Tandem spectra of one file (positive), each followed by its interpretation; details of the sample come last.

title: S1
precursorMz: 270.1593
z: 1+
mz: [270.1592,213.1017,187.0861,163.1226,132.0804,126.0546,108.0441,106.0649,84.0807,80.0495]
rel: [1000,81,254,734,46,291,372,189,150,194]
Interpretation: Tentative composition C16H20N3O+. Confidence 0.76. Retention 20 s.
Peak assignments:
- 270.1592 C16H20N3O+ precursor
- 213.1017 C13H13N2O+ loss of C3H7N
- 187.0861 C11H11N2O+ loss of C5H9N
- 163.1226 C10H15N2+ loss of C6H5NO
- 132.0804 C9H10N+ loss of C7H10N2O
- 108.0441 C6H6NO+ loss of C10H14N2
- 106.0649 C7H8N+ loss of C9H12N2O
- 84.0807 C5H10N+ loss of C11H10N2O
- 80.0495 C5H6N+ loss of C11H14N2O

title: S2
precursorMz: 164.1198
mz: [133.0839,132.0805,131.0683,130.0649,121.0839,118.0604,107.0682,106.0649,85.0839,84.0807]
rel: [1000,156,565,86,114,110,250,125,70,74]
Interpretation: Small ions: 132.0805 C9H10N+, 106.0649 C7H8N+, 84.0807 C5H10N+. No formula scored well. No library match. Retention 21 s.

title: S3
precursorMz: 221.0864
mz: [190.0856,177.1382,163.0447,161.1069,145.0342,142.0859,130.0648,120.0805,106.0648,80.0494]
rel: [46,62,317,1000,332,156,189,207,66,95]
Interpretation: Small ions: 161.1069 C10H13N2+, 130.0648 C9H8N+, 120.0805 C8H10N+, 106.0648 C7H8N+, 80.0494 C5H6N+. Often a marker: 130.0648 (indole methylene), 120.0805 (phenylalanine immonium); isomers are possible. No formula scored well. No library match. Retention 25 s.

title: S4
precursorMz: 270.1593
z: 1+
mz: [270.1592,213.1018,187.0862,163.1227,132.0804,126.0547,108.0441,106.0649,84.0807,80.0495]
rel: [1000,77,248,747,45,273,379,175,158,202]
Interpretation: Tentative composition C16H20N3O+. Confidence 0.76. Retention 26 s.
Peak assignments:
- 270.1592 C16H20N3O+ precursor
- 213.1018 C13H13N2O+ loss of C3H7N
- 187.0862 C11H11N2O+ loss of C5H9N
- 163.1227 C10H15N2+ loss of C6H5NO
- 132.0804 C9H10N+ loss of C7H10N2O
- 108.0441 C6H6NO+ loss of C10H14N2
- 106.0649 C7H8N+ loss of C9H12N2O
- 84.0807 C5H10N+ loss of C11H10N2O
- 80.0495 C5H6N+ loss of C11H14N2O

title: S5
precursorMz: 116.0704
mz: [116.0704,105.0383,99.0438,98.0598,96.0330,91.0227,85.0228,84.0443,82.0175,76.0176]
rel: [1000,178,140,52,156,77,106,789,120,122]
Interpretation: Likely formula C5H9NO2 ([M+H]+, ion C5H10NO2+). Confidence 0.84. Retention 27 s.
Peak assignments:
- 116.0704 C5H10NO2+ precursor
- 99.0438 C5H7O2+ loss of NH3
- 98.0598 C5H8NO+ loss of H2O
- 84.0443 C4H6NO+ loss of CH4O

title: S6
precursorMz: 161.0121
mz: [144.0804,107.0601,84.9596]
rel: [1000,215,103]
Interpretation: Likely calcium adduct ion: CaC4H9O4+. This scan alone may not settle the call. Confidence 0.70. Retention 29 s.

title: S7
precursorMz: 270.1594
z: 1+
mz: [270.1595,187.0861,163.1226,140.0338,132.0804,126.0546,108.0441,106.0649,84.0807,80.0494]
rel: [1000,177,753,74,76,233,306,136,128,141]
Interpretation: Tentative composition C16H20N3O+. Confidence 0.76. Retention 32 s.
Peak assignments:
- 270.1595 C16H20N3O+ precursor
- 187.0861 C11H11N2O+ loss of C5H9N
- 163.1226 C10H15N2+ loss of C6H5NO
- 132.0804 C9H10N+ loss of C7H10N2O
- 108.0441 C6H6NO+ loss of C10H14N2
- 106.0649 C7H8N+ loss of C9H12N2O
- 84.0807 C5H10N+ loss of C11H10N2O
- 80.0494 C5H6N+ loss of C11H14N2O

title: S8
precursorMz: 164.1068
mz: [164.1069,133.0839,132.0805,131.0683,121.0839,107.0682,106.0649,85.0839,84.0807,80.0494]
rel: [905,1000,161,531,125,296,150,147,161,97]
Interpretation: Ion formula C10H14NO+; adduct and structure open. This scan alone may not settle the call. Retention 39 s.

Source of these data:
Instrument: Q Exactive
Sample: run type: standard; method: C18 reverse phase, ESI positive, Q Exactive; extract: methanol-water (1:1); material: tobacco stain extract
Project: phase2 1000 teeth
Tags: Teeth, Stains
Accession: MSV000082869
